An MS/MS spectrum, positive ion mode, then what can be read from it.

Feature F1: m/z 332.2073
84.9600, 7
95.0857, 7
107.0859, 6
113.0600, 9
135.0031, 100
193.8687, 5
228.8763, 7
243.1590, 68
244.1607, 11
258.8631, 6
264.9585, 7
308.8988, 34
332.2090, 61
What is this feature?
Fragments with one fitting formula: 107.0859 C8H11+, 95.0857 C7H11+. No confident formula. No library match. RT = 237 s

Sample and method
Mass spectrometer: Q Exactive
Run type: blank
Method: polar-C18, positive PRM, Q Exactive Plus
Data set: Massive UTEP BB Pos PRM 04192019
